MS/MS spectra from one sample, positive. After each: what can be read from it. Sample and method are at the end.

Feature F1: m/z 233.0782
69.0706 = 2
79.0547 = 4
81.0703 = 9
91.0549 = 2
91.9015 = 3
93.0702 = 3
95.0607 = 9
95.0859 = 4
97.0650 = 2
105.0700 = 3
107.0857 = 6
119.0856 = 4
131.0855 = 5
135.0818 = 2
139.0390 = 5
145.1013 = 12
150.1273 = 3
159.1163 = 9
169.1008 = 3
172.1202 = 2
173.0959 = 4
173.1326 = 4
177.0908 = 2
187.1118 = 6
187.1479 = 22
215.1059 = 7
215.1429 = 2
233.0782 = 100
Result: The ion is C11H14NaO4+. A better scan would help confirm this. tR 3.4 min.

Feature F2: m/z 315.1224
81.0704 = 4
95.0861 = 3
105.0700 = 3
107.0494 = 57 "C7H7O+"
119.0858 = 3
121.0648 = 3
121.1012 = 4
123.0442 = 19 "C7H7O2+"
133.0648 = 23 "C9H9O+"
145.0644 = 5 "C10H9O+"
147.0802 = 4
147.1167 = 4 "C11H15+"
149.0596 = 100 "C9H9O2+"
149.0960 = 4
150.0625 = 7
159.0805 = 3
161.0596 = 9 "C10H9O2+"
171.0802 = 3
227.1429 = 5 "C16H19O+ (C2O4 lost)"
251.1057 = 3
251.1796 = 3
261.0908 = 4 "C18H13O2+ (3 H2O lost)"
269.1901 = 14
279.1013 = 21 "C18H15O3+ (2 H2O lost)"
297.1121 = 19 "C18H17O4+ (H2O lost)"
297.1847 = 4
297.2211 = 3
315.1213 = 13 "C18H19O5+ precursor"
Result: C18H19O5+; most likely C18H18O5 as [M+H]+. No structure assigned. Likely class: Furanoid lignans. Estimated probability 0.96. tR 3.5 min.
Chance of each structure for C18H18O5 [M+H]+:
4-Hydroxyenterolactone, O=C1OCC(Cc2cccc(O)c2)C1Cc1ccc(O)c(O)c1 23%
4'-Hydroxyenterolactone, O=C1OCC(Cc2ccc(O)c(O)c2)C1Cc1cccc(O)c1 20%
5-Hydroxyenterolactone, O=C1OCC(Cc2cccc(O)c2)C1Cc1cc(O)cc(O)c1 6%
2'-Hydroxyenterolactone, O=C1OCC(Cc2cccc(O)c2O)C1Cc1cccc(O)c1 5%
not listed 46%

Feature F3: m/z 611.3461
70.0657 = 6 "C4H8N+"
86.0969 = 9 "C5H12N+"
88.0589 = 7
140.0681 = 8
166.0861 = 12 "C9H12NO2+"
180.1010 = 14 "C8H12N4O+•"
238.9496 = 6
290.8111 = 7
345.1803 = 100 "C19H25N2O4+"
346.1855 = 9
383.3059 = 7 "C25H39N2O+"
413.0671 = 7
470.2633 = 33
486.2605 = 19 "C26H36N3O6+"
486.7755 = 6
506.9066 = 6
524.5516 = 7
611.3413 = 43 "C33H47N4O7+ precursor"
Result: C33H47N4O7+; most likely C33H46N4O7 as [M+H]+. No structure assigned. Likely class: Tetrapyrroles and derivatives. Estimated probability 0.84. tR 3.5 min.
Chance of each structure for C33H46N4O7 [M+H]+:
CCC1C(C=C2NC(Cc3[nH]c(CC4NC(=O)C(C(C)O)=C4C)c(C)c3CCC(=O)O)=C(CCC(=O)O)C2C)NC(=O)C1C 9%
CCC1C(CC2=NC(Cc3[nH]c(CC4NC(=O)C(CCO)=C4C)c(C)c3CCC(=O)O)C(CCC(=O)O)=C2C)NC(=O)C1C (in silico) 7%
CCC1=C(C)C(Cc2[nH]c(Cc3[nH]c(CC4NC(=O)C(C)C4CCO)c(C)c3CCC(=O)O)c(CCC(=O)O)c2C)NC1=O (in silico) 4%
not listed 80%

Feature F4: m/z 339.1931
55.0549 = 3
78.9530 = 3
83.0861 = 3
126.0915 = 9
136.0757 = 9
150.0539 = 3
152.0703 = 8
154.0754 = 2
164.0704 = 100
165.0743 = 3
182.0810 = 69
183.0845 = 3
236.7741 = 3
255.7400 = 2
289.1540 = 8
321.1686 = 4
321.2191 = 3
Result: Best ion formula, uncertain: C20H28NaO3+. This ion alone may not settle the call. Some main peaks are unassigned, so the spectrum may be mixed. tR 3.3 min.

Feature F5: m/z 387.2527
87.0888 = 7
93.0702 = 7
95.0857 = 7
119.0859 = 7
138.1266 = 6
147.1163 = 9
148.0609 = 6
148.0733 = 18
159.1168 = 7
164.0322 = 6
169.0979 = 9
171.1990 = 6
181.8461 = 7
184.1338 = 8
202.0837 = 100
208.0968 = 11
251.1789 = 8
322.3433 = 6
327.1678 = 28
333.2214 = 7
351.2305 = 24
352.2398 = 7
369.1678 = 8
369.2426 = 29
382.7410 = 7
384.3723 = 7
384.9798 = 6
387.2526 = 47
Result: Best ion formula, uncertain: C24H35O4+. tR 3.6 min.

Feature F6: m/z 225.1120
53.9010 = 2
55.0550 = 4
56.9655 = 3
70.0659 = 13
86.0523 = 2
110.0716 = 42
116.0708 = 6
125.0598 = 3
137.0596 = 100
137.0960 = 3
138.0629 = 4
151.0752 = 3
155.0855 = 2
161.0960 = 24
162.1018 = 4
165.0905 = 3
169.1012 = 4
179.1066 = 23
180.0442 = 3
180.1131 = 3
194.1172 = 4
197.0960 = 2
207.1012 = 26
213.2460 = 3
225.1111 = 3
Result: Losses from the precursor: H2O to 207.1012, CH2O2 to 179.1066, CH2O2 + H2O to 161.0960. Low-mass fragments fit 116.0708 C5H10NO2+, 110.0716 C5H8N3+. No confident formula. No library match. tR 3.3 min.

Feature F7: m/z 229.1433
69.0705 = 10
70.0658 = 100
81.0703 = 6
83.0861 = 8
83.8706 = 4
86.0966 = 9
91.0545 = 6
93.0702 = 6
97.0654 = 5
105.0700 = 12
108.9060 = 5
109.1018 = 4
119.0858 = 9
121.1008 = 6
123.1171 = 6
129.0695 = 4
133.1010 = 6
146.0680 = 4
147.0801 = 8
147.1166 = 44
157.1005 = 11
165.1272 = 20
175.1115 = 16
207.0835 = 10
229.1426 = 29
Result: Losses from the precursor: 3 H2O to 175.1115, CH2O2 + H2O to 165.1272. Low-mass fragments fit 165.1272 C11H17O+, 123.1171 C9H15+, 121.1008 C9H13+, 93.0702 C7H9+, 86.0966 C5H12N+, 83.0861 C6H11+, 81.0703 C6H9+, 70.0658 C4H8N+, 69.0705 C5H9+. No confident formula. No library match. tR 3.3 min.

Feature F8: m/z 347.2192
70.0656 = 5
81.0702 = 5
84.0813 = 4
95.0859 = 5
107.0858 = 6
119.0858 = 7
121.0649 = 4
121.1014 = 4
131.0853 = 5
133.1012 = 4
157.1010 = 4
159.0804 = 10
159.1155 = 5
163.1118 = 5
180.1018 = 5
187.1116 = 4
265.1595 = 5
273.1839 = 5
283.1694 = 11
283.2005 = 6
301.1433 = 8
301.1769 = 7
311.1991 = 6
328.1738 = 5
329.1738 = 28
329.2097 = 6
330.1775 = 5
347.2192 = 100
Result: Losses from the precursor: H2O to 329.2097, 2 H2O to 311.1991, C2H6O to 301.1769. Low-mass fragments fit 163.1118 C11H15O+, 133.1012 C10H13+, 131.0853 C10H11+, 121.1014 C9H13+, 121.0649 C8H9O+, 119.0858 C9H11+, 107.0858 C8H11+, 95.0859 C7H11+, 84.0813 C5H10N+, 81.0702 C6H9+, 70.0656 C4H8N+. No confident formula. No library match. tR 3.5 min.

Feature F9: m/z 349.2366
81.0704 = 16 "C6H9+"
93.0702 = 6 "C7H9+"
95.0859 = 16 "C7H11+"
105.0701 = 12 "C8H9+"
107.0859 = 14 "C8H11+"
109.1013 = 8 "C8H13+"
119.0858 = 11 "C9H11+"
121.1012 = 8 "C9H13+"
131.0855 = 9 "C10H11+"
133.1012 = 13 "C10H13+"
135.1164 = 9 "C10H15+"
145.1010 = 14 "C11H13+"
147.1164 = 21 "C11H15+"
157.1010 = 8 "C12H13+"
159.1164 = 14 "C12H15+"
171.1169 = 8 "C13H15+"
185.1319 = 6 "C14H17+"
197.1320 = 5
225.1633 = 10
243.1745 = 12 "C17H23O+"
253.1943 = 6 "C19H25+ (C2H8O4 lost)"
277.1953 = 5 "C21H25+ (H8O4 lost)"
289.1797 = 27 "C18H25O3+ (C3H8O lost)"
295.2057 = 15 "C21H27O+ (3 H2O lost)"
313.2161 = 22 "C21H29O2+ (2 H2O lost)"
331.1869 = 6
331.2270 = 16 "C21H31O3+ (H2O lost)"
349.2369 = 100 "C21H33O4+ precursor"
Result: [M+H]+ of C21H32O4; best candidate, uncertain: Alfadolone, CC12CC(=O)C3C(CCC4CC(O)CCC43C)C1CCC2C(=O)CO. Estimated probability 0.50. tR 3.3 min.
Chance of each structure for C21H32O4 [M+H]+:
Alfadolone, CC12CC(=O)C3C(CCC4CC(O)CCC43C)C1CCC2C(=O)CO 50%
CC(=O)C1(O)CCC2C3CCC4CC(O)CCC4(C)C3C(=O)CC21C 10%
CC(=O)C1CCC2C3CCC4CC(O)C(O)CC4(C)C3C(=O)CC12C 8%
CC(=O)C1(O)CCC2C3CC(=O)C4CC(O)CCC4(C)C3CCC21C 5%
CC1(O)OC2OC3CC24C(CCC14)C1CCC2CC(O)CCC2(C)C31 4%
not listed 23%

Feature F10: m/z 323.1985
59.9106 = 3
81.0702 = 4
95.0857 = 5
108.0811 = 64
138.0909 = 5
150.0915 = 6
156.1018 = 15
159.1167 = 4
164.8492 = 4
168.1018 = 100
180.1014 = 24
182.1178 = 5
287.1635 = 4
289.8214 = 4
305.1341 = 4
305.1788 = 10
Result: Best ion formula, uncertain: C20H28NaO2+. This ion alone may not settle the call. Some main peaks are unassigned, so the spectrum may be mixed. tR 3.4 min.

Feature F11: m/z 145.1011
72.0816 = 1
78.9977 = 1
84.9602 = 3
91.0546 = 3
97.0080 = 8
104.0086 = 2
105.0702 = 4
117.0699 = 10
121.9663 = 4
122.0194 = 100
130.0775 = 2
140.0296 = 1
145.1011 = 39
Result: The ion is C11H13+. May be an in-source fragment. Some main peaks are unassigned, so the spectrum may be mixed. tR 3.5 min.

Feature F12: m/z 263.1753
55.0549 = 10 "C4H7+"
56.9654 = 3
70.0657 = 13 "C4H8N+"
79.0545 = 3
83.0860 = 19 "C6H11+"
95.0862 = 5 "C7H11+"
96.0811 = 100 "C6H10N+"
97.0845 = 4
119.0862 = 3
120.0808 = 4 "C8H10N+"
121.0647 = 3
126.0912 = 28 "C7H12NO+"
131.0856 = 4
138.0912 = 94 "C8H12NO+"
139.0945 = 5
147.0806 = 4
147.1172 = 4
175.1119 = 4 "C12H15O+ (C3H8N2O lost)"
199.1116 = 4
203.1062 = 30 "C13H15O2+ (C2H8N2 lost)"
217.1224 = 9 "C14H17O2+ (CH6N2 lost)"
221.1650 = 25 "C13H21N2O+ (C2H2O lost)"
227.1064 = 4
227.1405 = 3
232.1262 = 4
245.1170 = 14
245.1543 = 3
263.1746 = 31 "C15H23N2O2+ precursor"
Result: Best ion formula, uncertain: C15H23N2O2+. Estimated probability 0.58. tR 3.5 min.

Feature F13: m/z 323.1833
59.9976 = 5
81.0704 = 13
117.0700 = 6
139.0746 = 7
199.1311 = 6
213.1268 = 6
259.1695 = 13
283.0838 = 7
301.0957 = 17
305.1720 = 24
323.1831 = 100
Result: Low-mass fragments fit 117.0700 C9H9+, 81.0704 C6H9+. No confident formula. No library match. tR 3.5 min.

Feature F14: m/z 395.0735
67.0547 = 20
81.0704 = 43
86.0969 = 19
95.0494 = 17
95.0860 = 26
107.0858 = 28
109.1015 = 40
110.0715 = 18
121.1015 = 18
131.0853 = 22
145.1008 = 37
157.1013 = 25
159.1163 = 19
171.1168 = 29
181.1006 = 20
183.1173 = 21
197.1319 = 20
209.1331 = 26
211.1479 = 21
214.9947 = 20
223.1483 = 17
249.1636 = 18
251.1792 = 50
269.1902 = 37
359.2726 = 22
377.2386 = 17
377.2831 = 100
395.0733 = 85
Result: Low-mass fragments fit 171.1168 C13H15+, 157.1013 C12H13+, 145.1008 C11H13+, 131.0853 C10H11+, 121.1015 C9H13+, 110.0715 C5H8N3+, 109.1015 C8H13+, 107.0858 C8H11+, 95.0860 C7H11+, 95.0494 C6H7O+, 86.0969 C5H12N+, 81.0704 C6H9+, 67.0547 C5H7+. No confident formula. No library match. tR 3.4 min.

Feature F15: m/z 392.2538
70.0658 = 7 "C4H8N+"
71.0861 = 5 "C5H11+"
86.0969 = 100 "C5H12N+"
120.0811 = 49 "C8H10N+"
149.0228 = 10 "C8H5O3+"
199.1796 = 21 "C11H23N2O+"
225.1342 = 5
227.1754 = 5 "C12H23N2O2+"
233.1654 = 21 "C14H21N2O+"
255.7936 = 4
261.1589 = 8 "C15H21N2O2+"
279.1702 = 10 "C15H23N2O3+"
297.1452 = 5
373.1981 = 10
Result: [M+H]+ of C21H33N3O4; a weak lead is Leu-Leu-Phe, CC(C)CC(N)C(=O)NC(CC(C)C)C(=O)NC(Cc1ccccc1)C(=O)O or something close to it. Likely class: Polypeptides. Estimated probability 0.52. tR 3.4 min.
Chance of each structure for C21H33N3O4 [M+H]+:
Leu-Leu-Phe, CC(C)CC(N)C(=O)NC(CC(C)C)C(=O)NC(Cc1ccccc1)C(=O)O 21%
Ile-Leu-Phe, CCC(C)C(N)C(=O)NC(CC(C)C)C(=O)NC(Cc1ccccc1)C(=O)O 5%
Leu-Ile-Phe, CCC(C)C(NC(=O)C(N)CC(C)C)C(=O)NC(Cc1ccccc1)C(=O)O 5%
Ile-Ile-Phe, CCC(C)C(N)C(=O)NC(C(=O)NC(Cc1ccccc1)C(=O)O)C(C)CC 4%
not listed 65%

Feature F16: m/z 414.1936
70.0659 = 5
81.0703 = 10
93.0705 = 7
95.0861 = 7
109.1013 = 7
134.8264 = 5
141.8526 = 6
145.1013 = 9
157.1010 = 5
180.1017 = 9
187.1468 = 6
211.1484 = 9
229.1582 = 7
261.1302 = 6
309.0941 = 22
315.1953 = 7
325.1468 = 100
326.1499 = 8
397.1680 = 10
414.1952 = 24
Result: Losses from the precursor: NH3 to 397.1680. Tentative formulas, best first: C23H29ClN3O2+ (68% of fragment height); C20H32NO6S+ (72% of fragment height). The first would be C23H28ClN3O2 as [M+H]+. Under C23H29ClN3O2+: fragments: 397.1680 C23H26ClN2O2+, 325.1468 C20H22ClN2+, 229.1582 C16H21O+, 211.1484 C16H19+, 180.1017 C10H14NO2+, 157.1010 C12H13+, 145.1013 C11H13+, 109.1013 C8H13+, 95.0861 C7H11+, 93.0705 C7H9+, 81.0703 C6H9+, 70.0659 C4H8N+. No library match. tR 3.5 min.

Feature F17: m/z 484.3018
81.0705 = 4 "C6H9+"
86.0969 = 9 "C5H12N+"
91.9018 = 4
110.0715 = 35 "C5H8N3+"
112.0871 = 5 "C5H10N3+"
120.0809 = 5 "C8H10N+"
156.0769 = 32 "C6H10N3O2+"
159.1171 = 5 "C12H15+"
200.7641 = 4
438.2973 = 17 "C23H40N3O5+ (CH2O2 lost)"
466.2910 = 4 "C24H40N3O6+ (H2O lost)"
484.3012 = 100 "C24H42N3O7+ precursor"
Result: C24H42N3O7+; most likely C24H41N3O7 as [M+H]+. No structure assigned. Likely class: Carboxylic acids and derivatives. Estimated probability 0.79. tR 3.5 min.
Chance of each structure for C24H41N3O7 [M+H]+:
CC(CCCCCCCCCC(=O)NC(Cc1cnc[nH]1)C(=O)O)OC1OC(C)C(O)CC1O (in silico) 11%
not listed 89%

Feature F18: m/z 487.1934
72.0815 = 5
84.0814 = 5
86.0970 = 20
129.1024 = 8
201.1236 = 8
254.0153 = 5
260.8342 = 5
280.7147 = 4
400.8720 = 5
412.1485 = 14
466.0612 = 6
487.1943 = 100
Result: Low-mass fragments fit 129.1024 C6H13N2O+, 86.0970 C5H12N+, 84.0814 C5H10N+, 72.0815 C4H10N+. No confident formula. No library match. tR 3.4 min.

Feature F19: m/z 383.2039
57.0711 = 2
64.9026 = 2
74.9587 = 3
83.0857 = 3 "C6H11+"
95.0858 = 5 "C7H11+"
105.0379 = 3
121.0650 = 4 "C8H9O+"
133.1007 = 3 "C10H13+"
147.0442 = 5 "C9H7O2+"
157.1004 = 4 "C12H13+"
170.1724 = 3
180.1017 = 4
361.4210 = 4
365.1937 = 11 "C18H30NaO6+ (H2O lost)"
366.1942 = 3
383.2037 = 100 "C18H32NaO7+ precursor"
Result: Best ion formula, uncertain: C18H32NaO7+. Estimated probability 0.56. tR 3.6 min.

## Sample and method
Organism or sample type: Rattus norvegicus
Acquired on: Q Exactive
Study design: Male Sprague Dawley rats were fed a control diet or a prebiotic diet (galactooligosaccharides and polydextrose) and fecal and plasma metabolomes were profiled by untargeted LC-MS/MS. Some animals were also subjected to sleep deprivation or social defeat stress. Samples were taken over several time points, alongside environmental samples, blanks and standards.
Sample: method: C18 reverse phase, positive mode, Q Exactive; extract: methanol-water methanol-water (1:1); latitude and longitude as deposited: 42.06 N, 87.67 W; time: time point 2; material: feces; strain: Sprague Dawley; treatment: control diet
Project: ONR Primary - Stool and Plasma
